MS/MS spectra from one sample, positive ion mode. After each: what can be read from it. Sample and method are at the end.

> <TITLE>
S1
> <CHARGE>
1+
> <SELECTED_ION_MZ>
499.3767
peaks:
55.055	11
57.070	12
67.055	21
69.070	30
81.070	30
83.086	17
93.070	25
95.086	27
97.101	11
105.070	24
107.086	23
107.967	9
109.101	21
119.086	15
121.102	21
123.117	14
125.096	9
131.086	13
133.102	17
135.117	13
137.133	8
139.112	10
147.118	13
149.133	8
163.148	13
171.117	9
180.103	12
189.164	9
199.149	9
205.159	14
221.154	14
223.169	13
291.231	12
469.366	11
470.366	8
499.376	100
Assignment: Ion formula probably C30H52NaO4+. Confidence 0.55. Retention time: 5.7 min.
Fragment ions: 499.376 = precursor; 469.366 = C29H50NaO3+ (loss of CH2O); 223.169 = C14H23O2+; 221.154 = C14H21O2+; 205.159 = C14H21O+; 199.149 = C15H19+; 189.164 = C14H21+; 171.117 = C13H15+; 163.148 = C12H19+; 149.133 = C11H17+; 147.118 = C11H15+; 139.112 = C9H15O+; 137.133 = C10H17+; 135.117 = C10H15+; 133.102 = C10H13+; 131.086 = C10H11+; 125.096 = C8H13O+; 123.117 = C9H15+; 121.102 = C9H13+; 119.086 = C9H11+; 109.101 = C8H13+; 107.086 = C8H11+; 105.070 = C8H9+; 97.101 = C7H13+; 95.086 = C7H11+; 93.070 = C7H9+; 83.086 = C6H11+; 81.070 = C6H9+; 69.070 = C5H9+; 67.055 = C5H7+; 57.070 = C4H9+; 55.055 = C4H7+

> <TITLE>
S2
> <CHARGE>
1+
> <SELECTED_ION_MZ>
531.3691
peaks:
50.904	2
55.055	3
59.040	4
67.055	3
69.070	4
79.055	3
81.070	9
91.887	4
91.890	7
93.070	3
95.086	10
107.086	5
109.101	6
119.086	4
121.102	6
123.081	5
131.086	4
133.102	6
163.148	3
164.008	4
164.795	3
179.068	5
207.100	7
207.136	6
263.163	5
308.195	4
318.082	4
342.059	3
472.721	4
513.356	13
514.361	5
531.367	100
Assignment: Ion formula probably C32H51O6+. Retention time: 5.7 min.

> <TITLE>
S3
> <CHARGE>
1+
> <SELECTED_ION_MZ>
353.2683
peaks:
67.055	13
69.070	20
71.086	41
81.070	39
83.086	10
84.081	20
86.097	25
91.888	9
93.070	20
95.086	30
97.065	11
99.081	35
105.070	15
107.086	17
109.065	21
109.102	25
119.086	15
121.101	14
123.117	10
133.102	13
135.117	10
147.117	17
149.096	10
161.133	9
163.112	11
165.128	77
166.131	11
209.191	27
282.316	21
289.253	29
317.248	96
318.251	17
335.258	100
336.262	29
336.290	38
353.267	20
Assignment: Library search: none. No confident formula. Mass differences fit H2O to 335.258, 2 H2O to 317.248, CH2O2 + H2O to 289.253. Low-mass fragments fit 165.128 C11H17O+, 163.112 C11H15O+, 161.133 C12H17+, 149.096 C10H13O+, 147.117 C11H15+, 135.117 C10H15+, 133.102 C10H13+, 123.117 C9H15+, 121.101 C9H13+, 119.086 C9H11+, 109.102 C8H13+, 109.065 C7H9O+, 107.086 C8H11+, 105.070 C8H9+, 99.081 C6H11O+, 97.065 C6H9O+, 95.086 C7H11+, 93.070 C7H9+, 86.097 C5H12N+, 84.081 C5H10N+, 83.086 C6H11+, 81.070 C6H9+, 71.086 C5H11+, 69.070 C5H9+, 67.055 C5H7+. Commonly read as 86.097 (leucine or isoleucine immonium), 84.081 (lysine or pipecolate immonium), though other structures fit. Retention time: 5.7 min.

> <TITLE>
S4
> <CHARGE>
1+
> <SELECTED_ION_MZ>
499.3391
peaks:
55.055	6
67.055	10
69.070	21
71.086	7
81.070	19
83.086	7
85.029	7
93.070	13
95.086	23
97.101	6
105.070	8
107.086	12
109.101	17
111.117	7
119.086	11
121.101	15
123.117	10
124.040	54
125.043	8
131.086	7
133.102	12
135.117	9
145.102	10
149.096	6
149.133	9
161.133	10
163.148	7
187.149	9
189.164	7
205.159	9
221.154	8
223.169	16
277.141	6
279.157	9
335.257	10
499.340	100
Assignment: Likely formula C29H48O5 ([M+Na]+, ion C29H48NaO5+). Class: Prenol lipids. Another ion of the same compound would help confirm this. Confidence 0.91. Retention time: 5.7 min.
Fragment ions: 499.340 = precursor; 335.257 = C19H36NaO3+ (loss of C10H12O2); 279.157 = C14H24NaO4+; 277.141 = C14H22NaO4+; 223.169 = C14H23O2+; 221.154 = C14H21O2+; 205.159 = C14H21O+; 189.164 = C14H21+; 187.149 = C14H19+; 163.148 = C12H19+; 161.133 = C12H17+; 149.133 = C11H17+; 149.096 = C10H13O+; 145.102 = C11H13+; 135.117 = C10H15+; 133.102 = C10H13+; 131.086 = C10H11+; 123.117 = C9H15+; 121.101 = C9H13+; 119.086 = C9H11+; 111.117 = C8H15+; 109.101 = C8H13+; 107.086 = C8H11+; 105.070 = C8H9+; 97.101 = C7H13+; 95.086 = C7H11+; 93.070 = C7H9+; 85.029 = C4H5O2+; 83.086 = C6H11+; 81.070 = C6H9+; 71.086 = C5H11+; 69.070 = C5H9+; 67.055 = C5H7+; 55.055 = C4H7+

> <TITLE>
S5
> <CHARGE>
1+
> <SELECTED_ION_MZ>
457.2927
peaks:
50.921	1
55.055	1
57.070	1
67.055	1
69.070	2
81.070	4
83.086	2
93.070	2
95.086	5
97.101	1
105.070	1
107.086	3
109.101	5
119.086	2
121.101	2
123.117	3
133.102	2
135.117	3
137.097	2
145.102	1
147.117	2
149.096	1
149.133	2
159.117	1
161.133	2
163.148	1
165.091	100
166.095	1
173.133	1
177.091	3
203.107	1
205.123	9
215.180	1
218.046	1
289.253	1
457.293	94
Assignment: Likely formula C26H42O5 ([M+Na]+, ion C26H42NaO5+). Confidence 0.74. Retention time: 5.8 min.
Fragment ions: 457.293 = precursor; 205.123 = C13H17O2+; 165.091 = C10H13O2+; 109.101 = C8H13+; 95.086 = C7H11+; 81.070 = C6H9+

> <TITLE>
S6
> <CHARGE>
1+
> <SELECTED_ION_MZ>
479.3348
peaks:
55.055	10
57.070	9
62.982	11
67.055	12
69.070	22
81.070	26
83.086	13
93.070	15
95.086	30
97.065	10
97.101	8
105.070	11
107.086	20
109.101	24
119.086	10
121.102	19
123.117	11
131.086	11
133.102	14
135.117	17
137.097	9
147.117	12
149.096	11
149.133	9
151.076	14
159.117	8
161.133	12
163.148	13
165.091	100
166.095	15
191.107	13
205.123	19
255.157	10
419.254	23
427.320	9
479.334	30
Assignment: Likely formula C28H46O6 ([M+H]+, ion C28H47O6+). Confidence 0.79. Retention time: 5.8 min.
Fragment ions: 479.334 = precursor; 205.123 = C13H17O2+; 191.107 = C12H15O2+; 165.091 = C10H13O2+; 163.148 = C12H19+; 161.133 = C12H17+; 159.117 = C12H15+; 151.076 = C9H11O2+; 149.133 = C11H17+; 149.096 = C10H13O+; 147.117 = C11H15+; 137.097 = C9H13O+; 135.117 = C10H15+; 133.102 = C10H13+; 131.086 = C10H11+; 123.117 = C9H15+; 121.102 = C9H13+; 119.086 = C9H11+; 109.101 = C8H13+; 107.086 = C8H11+; 105.070 = C8H9+; 97.101 = C7H13+; 97.065 = C6H9O+; 95.086 = C7H11+; 93.070 = C7H9+; 83.086 = C6H11+; 81.070 = C6H9+; 69.070 = C5H9+; 67.055 = C5H7+; 57.070 = C4H9+; 55.055 = C4H7+

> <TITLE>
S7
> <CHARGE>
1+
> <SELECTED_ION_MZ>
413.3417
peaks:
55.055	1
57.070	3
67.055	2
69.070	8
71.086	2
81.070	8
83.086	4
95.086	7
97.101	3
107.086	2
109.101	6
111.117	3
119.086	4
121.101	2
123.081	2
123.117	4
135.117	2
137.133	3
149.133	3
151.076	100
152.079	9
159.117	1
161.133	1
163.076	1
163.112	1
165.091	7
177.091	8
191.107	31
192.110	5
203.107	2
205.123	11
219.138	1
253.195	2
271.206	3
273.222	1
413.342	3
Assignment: Tentatively CC(C)=CCCC(C)CCCC(C)=CCCC1(C)CCc2cc(O)c(C)c(C)c2O1 or a related isomer (C28H44O2, [M+H]+). Confidence 0.51. Retention time: 5.8 min.
Possible structures for C28H44O2 [M+H]+ (probability): 31% CC(C)=CCCC(C)CCCC(C)=CCCC1(C)CCc2cc(O)c(C)c(C)c2O1; 18% CC(=CCCC1(C)CCc2c(C)c(O)cc(C)c2O1)CCC=C(C)CCCC(C)C; 4% C=CC(C(C)CCC=C(C)CCCC(C)C)C1(C)CCc2c(C)c(O)cc(C)c2O1; 47% something else
Fragment ions: 413.342 = precursor; 205.123 = C13H17O2+; 191.107 = C12H15O2+; 177.091 = C11H13O2+; 165.091 = C10H13O2+; 151.076 = C9H11O2+; 123.117 = C9H15+; 109.101 = C8H13+; 95.086 = C7H11+; 83.086 = C6H11+; 81.070 = C6H9+; 69.070 = C5H9+

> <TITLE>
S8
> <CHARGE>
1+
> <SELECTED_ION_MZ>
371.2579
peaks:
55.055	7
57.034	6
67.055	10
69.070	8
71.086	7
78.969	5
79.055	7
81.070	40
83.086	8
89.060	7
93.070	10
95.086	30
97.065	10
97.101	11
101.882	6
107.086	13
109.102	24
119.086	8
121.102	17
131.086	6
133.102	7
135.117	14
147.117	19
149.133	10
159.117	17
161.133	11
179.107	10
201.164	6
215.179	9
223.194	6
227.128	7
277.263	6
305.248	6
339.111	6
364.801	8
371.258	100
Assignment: [M+H-H2O]+ of C24H36O4; best candidate, uncertain: Bolandiol dipropionate, CCC(=O)OC1C=C2CCC3C(CCC4(C)C(OC(=O)CC)CCC34)C2CC1. Confidence 0.69. Retention time: 5.8 min.
Possible structures for C24H36O4 [M+H-H2O]+ (probability): 69% Bolandiol dipropionate, CCC(=O)OC1C=C2CCC3C(CCC4(C)C(OC(=O)CC)CCC34)C2CC1; 31% something else
Fragment ions: 371.258 = precursor; 305.248 = C20H33O2+ (loss of C4H2O); 215.179 = C16H23+ (loss of C8H12O3); 201.164 = C15H21+ (loss of C9H14O3); 179.107 = C11H15O2+ (loss of C13H20O); 161.133 = C12H17+; 159.117 = C12H15+; 149.133 = C11H17+; 147.117 = C11H15+; 135.117 = C10H15+; 133.102 = C10H13+; 131.086 = C10H11+; 121.102 = C9H13+; 119.086 = C9H11+; 109.102 = C8H13+; 107.086 = C8H11+; 97.101 = C7H13+; 97.065 = C6H9O+; 95.086 = C7H11+; 93.070 = C7H9+; 83.086 = C6H11+; 81.070 = C6H9+; 79.055 = C6H7+; 71.086 = C5H11+; 69.070 = C5H9+; 67.055 = C5H7+; 57.034 = C3H5O+; 55.055 = C4H7+

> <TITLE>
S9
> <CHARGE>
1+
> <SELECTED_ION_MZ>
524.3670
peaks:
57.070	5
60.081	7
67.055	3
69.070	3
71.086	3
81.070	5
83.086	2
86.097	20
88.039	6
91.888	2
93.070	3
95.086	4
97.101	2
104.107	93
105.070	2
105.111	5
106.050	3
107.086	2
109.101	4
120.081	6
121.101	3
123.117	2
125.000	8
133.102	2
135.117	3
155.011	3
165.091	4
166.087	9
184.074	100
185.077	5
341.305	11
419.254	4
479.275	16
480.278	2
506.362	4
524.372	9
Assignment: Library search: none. No confident formula. Low-mass fragments fit 166.087 C9H12NO2+, 120.081 C8H10N+, 104.107 C5H14NO+, 88.039 C3H6NO2+, 86.097 C5H12N+, 60.081 C3H10N+. Commonly read as 104.107 (choline), though other structures fit. Retention time: 5.8 min.

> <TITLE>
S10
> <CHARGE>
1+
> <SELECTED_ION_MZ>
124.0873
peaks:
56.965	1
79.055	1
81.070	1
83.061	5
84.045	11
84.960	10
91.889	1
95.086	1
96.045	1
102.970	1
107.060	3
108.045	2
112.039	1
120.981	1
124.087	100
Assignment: Ion formula probably C6H10N3+. This spectrum alone may not be enough to confirm it. Retention time: 5.8 min.

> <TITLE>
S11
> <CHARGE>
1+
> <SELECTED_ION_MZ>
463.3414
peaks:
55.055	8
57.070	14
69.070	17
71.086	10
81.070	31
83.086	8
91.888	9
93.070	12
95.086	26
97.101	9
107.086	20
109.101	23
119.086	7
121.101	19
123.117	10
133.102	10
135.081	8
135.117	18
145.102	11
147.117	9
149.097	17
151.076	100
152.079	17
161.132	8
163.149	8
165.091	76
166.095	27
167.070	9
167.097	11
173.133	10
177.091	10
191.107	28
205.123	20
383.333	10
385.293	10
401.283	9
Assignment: Ion formula probably C28H47O5+. This scan alone may not settle the call. Confidence 0.66. Retention time: 5.8 min.
Fragment ions: 205.123 = C13H17O2+; 191.107 = C12H15O2+; 177.091 = C11H13O2+; 173.133 = C13H17+; 167.070 = C9H11O3+; 165.091 = C10H13O2+; 163.149 = C12H19+; 161.132 = C12H17+; 151.076 = C9H11O2+; 149.097 = C10H13O+; 147.117 = C11H15+; 145.102 = C11H13+; 135.117 = C10H15+; 135.081 = C9H11O+; 133.102 = C10H13+; 123.117 = C9H15+; 121.101 = C9H13+; 119.086 = C9H11+; 109.101 = C8H13+; 107.086 = C8H11+; 97.101 = C7H13+; 95.086 = C7H11+; 93.070 = C7H9+; 83.086 = C6H11+; 81.070 = C6H9+; 71.086 = C5H11+; 69.070 = C5H9+; 57.070 = C4H9+; 55.055 = C4H7+

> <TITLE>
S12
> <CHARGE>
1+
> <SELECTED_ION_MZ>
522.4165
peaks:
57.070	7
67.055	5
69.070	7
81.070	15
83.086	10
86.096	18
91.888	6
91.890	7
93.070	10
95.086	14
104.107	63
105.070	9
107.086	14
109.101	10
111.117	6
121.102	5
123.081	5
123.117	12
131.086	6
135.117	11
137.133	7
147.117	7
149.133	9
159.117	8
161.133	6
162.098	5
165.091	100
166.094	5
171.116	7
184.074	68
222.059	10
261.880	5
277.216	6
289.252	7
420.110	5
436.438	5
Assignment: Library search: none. No confident formula. Low-mass fragments fit 161.133 C12H17+, 159.117 C12H15+, 149.133 C11H17+, 147.117 C11H15+, 137.133 C10H17+, 135.117 C10H15+, 131.086 C10H11+, 123.117 C9H15+, 121.102 C9H13+, 111.117 C8H15+, 109.101 C8H13+, 107.086 C8H11+, 105.070 C8H9+, 104.107 C5H14NO+, 95.086 C7H11+, 93.070 C7H9+, 86.096 C5H12N+, 83.086 C6H11+, 81.070 C6H9+, 69.070 C5H9+, 67.055 C5H7+, 57.070 C4H9+. Commonly read as 104.107 (choline), though other structures fit. Retention time: 5.8 min.

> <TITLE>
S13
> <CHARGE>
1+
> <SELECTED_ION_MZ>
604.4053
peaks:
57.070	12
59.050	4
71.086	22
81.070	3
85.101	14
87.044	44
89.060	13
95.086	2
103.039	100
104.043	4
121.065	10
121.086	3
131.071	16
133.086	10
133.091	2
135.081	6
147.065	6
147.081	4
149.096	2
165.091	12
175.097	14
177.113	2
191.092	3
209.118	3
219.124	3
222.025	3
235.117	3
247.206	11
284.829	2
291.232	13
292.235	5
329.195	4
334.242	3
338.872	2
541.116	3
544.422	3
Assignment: Tentatively CCCCCCCCCc1ccc(OCCOCCOCCOCCOCCOCCOCCOCC(=O)O)cc1 or a related isomer (C31H54O10, [M+NH4]+). Class: Phenol ethers. Confidence 0.52. Retention time: 5.8 min.
Possible structures for C31H54O10 [M+NH4]+ (probability): 39% CCCCCCCCCc1ccc(OCCOCCOCCOCCOCCOCCOCCOCC(=O)O)cc1; 5% CCC(C)CCC(CC)c1ccc(OCCOCCOCCOCCOCCOCCOCCOCC(=O)O)cc1; 3% CCCCCCC(C)(C)c1ccc(OCCOCCOCCOCCOCCOCCOCCOCC(=O)O)cc1 (in silico); 53% something else
Fragment ions: 329.195 = C17H29O6+; 291.232 = C19H31O2+; 247.206 = C17H27O+; 175.097 = C8H15O4+; 165.091 = C10H13O2+; 147.081 = C10H11O+; 147.065 = C6H11O4+; 135.081 = C9H11O+; 133.086 = C6H13O3+; 131.071 = C6H11O3+; 121.065 = C8H9O+; 103.039 = C4H7O3+; 89.060 = C4H9O2+; 87.044 = C4H7O2+; 85.101 = C6H13+; 71.086 = C5H11+; 57.070 = C4H9+

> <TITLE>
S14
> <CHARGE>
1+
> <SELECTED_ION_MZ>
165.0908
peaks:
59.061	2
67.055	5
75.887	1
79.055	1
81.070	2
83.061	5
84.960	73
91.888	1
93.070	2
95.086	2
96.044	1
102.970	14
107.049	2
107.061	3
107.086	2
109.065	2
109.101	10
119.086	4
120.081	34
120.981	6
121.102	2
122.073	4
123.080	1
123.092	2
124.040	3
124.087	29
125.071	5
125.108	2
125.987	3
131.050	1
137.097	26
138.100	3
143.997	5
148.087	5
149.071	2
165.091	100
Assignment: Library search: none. No confident formula. Mass differences fit CO to 137.097. Low-mass fragments fit 148.087 C8H10N3+, 137.097 C9H13O+, 125.071 C6H9N2O+, 124.087 C6H10N3+, 120.081 C8H10N+, 119.086 C9H11+, 109.101 C8H13+, 67.055 C5H7+. Commonly read as 120.081 (phenylalanine immonium), though other structures fit. Retention time: 5.9 min.

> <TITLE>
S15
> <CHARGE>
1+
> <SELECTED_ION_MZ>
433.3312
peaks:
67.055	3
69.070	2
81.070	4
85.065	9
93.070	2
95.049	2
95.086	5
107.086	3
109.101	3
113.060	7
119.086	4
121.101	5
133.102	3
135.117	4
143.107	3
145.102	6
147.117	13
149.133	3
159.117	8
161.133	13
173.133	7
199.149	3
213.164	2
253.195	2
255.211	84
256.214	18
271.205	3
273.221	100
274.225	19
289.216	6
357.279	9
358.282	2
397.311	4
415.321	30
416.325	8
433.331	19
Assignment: Tentatively Barbourgenin, CC1C2C(CC3C4CCC5CC(O)CCC5(C)C4CCC32C)OC12CCC(CO)CO2 or a related isomer (C27H44O4, [M+H]+). Confidence 0.50. Retention time: 5.9 min.
Fragment ions: 433.331 = precursor; 415.321 = C27H43O3+ (loss of H2O); 357.279 = C24H37O2+ (loss of C3H8O2); 289.216 = C19H29O2+ (loss of C8H16O2); 273.221 = C19H29O+ (loss of C8H16O3); 255.211 = C19H27+ (loss of C8H18O4); 173.133 = C13H17+; 161.133 = C12H17+; 159.117 = C12H15+; 147.117 = C11H15+; 145.102 = C11H13+; 121.101 = C9H13+; 113.060 = C6H9O2+; 95.086 = C7H11+; 85.065 = C5H9O+; 81.070 = C6H9+

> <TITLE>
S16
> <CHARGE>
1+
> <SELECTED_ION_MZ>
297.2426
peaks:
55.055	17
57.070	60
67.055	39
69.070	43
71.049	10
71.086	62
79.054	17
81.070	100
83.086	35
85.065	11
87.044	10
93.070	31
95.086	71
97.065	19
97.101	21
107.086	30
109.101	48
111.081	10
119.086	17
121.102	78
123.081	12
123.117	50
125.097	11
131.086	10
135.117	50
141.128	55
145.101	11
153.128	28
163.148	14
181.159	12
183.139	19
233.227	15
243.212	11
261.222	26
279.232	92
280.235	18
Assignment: A weak lead: FA 18:2;O, C18H32O3, [M+H]+. Confidence 0.53. Retention time: 5.9 min.
Fragment ions: 279.232 = C18H31O2+ (loss of H2O); 261.222 = C18H29O+ (loss of 2 H2O); 243.212 = C18H27+ (loss of 3 H2O); 233.227 = C17H29+ (loss of CH2O2 + H2O); 183.139 = C11H19O2+ (loss of C7H14O); 181.159 = C12H21O+ (loss of C6H12O2); 163.148 = C12H19+ (loss of C6H14O3); 153.128 = C10H17O+ (loss of C8H16O2); 145.101 = C11H13+ (loss of C7H20O3); 141.128 = C9H17O+ (loss of C9H16O2); 135.117 = C10H15+ (loss of C8H18O3); 131.086 = C10H11+ (loss of C8H22O3); 125.097 = C8H13O+ (loss of C10H20O2); 123.117 = C9H15+ (loss of C9H18O3); 123.081 = C8H11O+ (loss of C10H22O2); 121.102 = C9H13+ (loss of C9H20O3); 119.086 = C9H11+ (loss of C9H22O3); 111.081 = C7H11O+ (loss of C11H22O2); 109.101 = C8H13+ (loss of C10H20O3); 107.086 = C8H11+ (loss of C10H22O3); 97.101 = C7H13+; 97.065 = C6H9O+; 95.086 = C7H11+; 93.070 = C7H9+; 87.044 = C4H7O2+; 85.065 = C5H9O+; 83.086 = C6H11+; 81.070 = C6H9+; 79.054 = C6H7+; 71.086 = C5H11+; 71.049 = C4H7O+; 69.070 = C5H9+; 67.055 = C5H7+; 57.070 = C4H9+; 55.055 = C4H7+

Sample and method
Sample origin: Homo sapiens
Mass spectrometer: Q Exactive
Study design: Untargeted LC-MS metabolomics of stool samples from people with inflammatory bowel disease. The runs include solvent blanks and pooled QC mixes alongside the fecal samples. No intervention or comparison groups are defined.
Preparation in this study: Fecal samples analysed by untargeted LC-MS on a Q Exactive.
Material: feces
Clinical group: inflammatory bowel disease
Title: IBD Stool Samples Metabolomics
